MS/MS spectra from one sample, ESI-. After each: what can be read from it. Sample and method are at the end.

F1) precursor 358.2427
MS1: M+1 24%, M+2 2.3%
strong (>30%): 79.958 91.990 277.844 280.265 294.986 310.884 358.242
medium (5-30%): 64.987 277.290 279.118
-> Formula candidates: C19H36NO3S- (43% of fragment height). Elutes at 58 s. CE 53.

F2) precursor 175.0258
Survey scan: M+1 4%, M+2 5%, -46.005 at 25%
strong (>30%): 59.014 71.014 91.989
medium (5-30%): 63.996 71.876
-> Small ions: 71.014 C3H3O2-, 59.014 C2H3O2-. Elutes at 117 s. CE 53.

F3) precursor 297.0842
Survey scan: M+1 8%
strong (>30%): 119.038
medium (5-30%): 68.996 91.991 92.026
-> [M+HCOO]- of C10H12N4O4; a weak lead is Nebularine, OCC1OC(n2cnc3cncnc32)C(O)C1O or something close to it. Elutes at 153 s. CE 53.
Ranked candidates for C10H12N4O4 [M+HCOO]-: 0.47 Nebularine, OCC1OC(n2cnc3cncnc32)C(O)C1O; 0.53 not listed

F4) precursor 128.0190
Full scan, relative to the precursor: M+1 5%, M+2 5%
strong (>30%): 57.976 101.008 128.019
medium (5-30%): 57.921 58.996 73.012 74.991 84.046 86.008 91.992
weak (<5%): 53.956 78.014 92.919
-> Neutral losses: HCN to 101.008, C2H2O to 86.008. Elutes at 81 s. CE 53.

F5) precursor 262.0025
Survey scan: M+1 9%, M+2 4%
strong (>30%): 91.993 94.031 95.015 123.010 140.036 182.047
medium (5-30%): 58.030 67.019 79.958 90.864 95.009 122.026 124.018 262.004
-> Neutral losses: SO3 to 182.047. Ion formula probably C8H8NO7S-. Elutes at 153 s. CE 53.

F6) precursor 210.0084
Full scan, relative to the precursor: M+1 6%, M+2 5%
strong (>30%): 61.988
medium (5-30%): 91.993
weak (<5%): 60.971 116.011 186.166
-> Likely inorganic or metal-containing ion. A better scan would help confirm this. Elutes at 212 s. CE 53.

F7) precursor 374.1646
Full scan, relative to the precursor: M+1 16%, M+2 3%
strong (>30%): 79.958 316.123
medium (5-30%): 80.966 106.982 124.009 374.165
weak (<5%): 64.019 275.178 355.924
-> Formula candidates: C17H28NO6S- (71% of fragment height). Elutes at 133 s. CE 53.

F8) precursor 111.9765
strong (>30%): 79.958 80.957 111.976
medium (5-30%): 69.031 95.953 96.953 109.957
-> Likely inorganic or metal-containing ion. The spectrum may be mixed. Elutes at 196 s. CE 53.

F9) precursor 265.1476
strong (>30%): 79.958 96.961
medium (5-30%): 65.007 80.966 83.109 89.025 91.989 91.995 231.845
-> C12H25O4S-; most likely C12H26O4S as [M-H]-. No structure assigned. Elutes at 90 s. CE 53.
Ranked candidates for C12H26O4S [M-H]-: 0.30 Dodecyl sulfate, CCCCCCCCCCCCOS(=O)(=O)O; 0.70 not listed

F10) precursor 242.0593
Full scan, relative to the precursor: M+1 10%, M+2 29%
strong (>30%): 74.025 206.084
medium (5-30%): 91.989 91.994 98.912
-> Neutral losses: HCl to 206.084. Ion formula probably C11H13ClNO3-. This ion alone may not settle the call. Elutes at 85 s. CE 53.

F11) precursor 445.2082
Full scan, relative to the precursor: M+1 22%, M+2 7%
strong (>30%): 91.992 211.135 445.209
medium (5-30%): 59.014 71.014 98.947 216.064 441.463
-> Small ions: 71.014 C3H3O2-, 59.014 C2H3O2-. Elutes at 150 s. CE 53.

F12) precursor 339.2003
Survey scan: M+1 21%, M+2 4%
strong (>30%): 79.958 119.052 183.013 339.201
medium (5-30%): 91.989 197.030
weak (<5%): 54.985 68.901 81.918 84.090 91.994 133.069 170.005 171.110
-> Likely calcium adduct ion: CaC13H35N2O3S-. Elutes at 55 s. CE 53.

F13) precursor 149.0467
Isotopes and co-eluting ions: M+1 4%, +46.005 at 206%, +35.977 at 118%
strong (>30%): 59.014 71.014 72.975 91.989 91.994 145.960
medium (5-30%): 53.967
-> Ion formula probably C5H9O5-. Elutes at 234 s. CE 53.

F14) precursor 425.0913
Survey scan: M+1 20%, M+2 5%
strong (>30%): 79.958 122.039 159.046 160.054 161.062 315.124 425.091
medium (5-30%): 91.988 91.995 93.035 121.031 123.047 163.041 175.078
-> Ion formula probably C19H21O9S-. Elutes at 117 s. CE 53.

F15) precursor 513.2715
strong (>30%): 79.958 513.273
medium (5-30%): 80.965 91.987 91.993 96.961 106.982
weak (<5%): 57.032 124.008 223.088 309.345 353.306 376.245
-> C26H42NO7S-; most likely C26H43NO7S as [M-H]-. No structure assigned. The selected precursor is its M+1 isotope peak. Elutes at 117 s. CE 53.

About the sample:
Species: Mus musculus
MS platform: Thermo Q Exactive Orbitrap
Study design: Tests whether hypothalamic signalling changes the gut environment. Male mice received intracerebroventricular leptin or saline, and duodenal content was profiled by metabolomics four hours later.
Time: 4 h after injection
Treatment: vehicle (saline)
Material: duodenum intestinal content
This injection: chromatography: HILIC; Merck SeQuant ZIC-HILIC (150 x 2.1 mm, 5 µm); treatment group: Vehicle
Project: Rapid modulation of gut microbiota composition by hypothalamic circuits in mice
